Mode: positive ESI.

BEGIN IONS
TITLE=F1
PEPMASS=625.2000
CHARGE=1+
121.0284 10 C7H5O2+
137.0598 100 C8H9O2+
260.0707 20 C17H10NO2+
372.0868 15 C22H14NO5+
429.1234 20 C28H17N2O3+
457.1188 31 C29H17N2O4+
459.1348 11 C29H19N2O4+
461.1507 23 C29H21N2O4+
473.1512 12 C30H21N2O4+
489.1448 47 C30H21N2O5+
533.1523 16
561.1447 14 C36H21N2O5+
565.1766 30 C36H25N2O5+
593.1730 13 C37H25N2O6+
END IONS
Tentative composition C38H29N2O7+. A better scan would help confirm this. Confidence 0.50. Elutes at 260 s.

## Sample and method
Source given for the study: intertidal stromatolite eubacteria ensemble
MS platform: Q Exactive
Preparation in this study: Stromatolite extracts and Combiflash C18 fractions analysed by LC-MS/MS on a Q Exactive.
Setting: intertidal pool
Project: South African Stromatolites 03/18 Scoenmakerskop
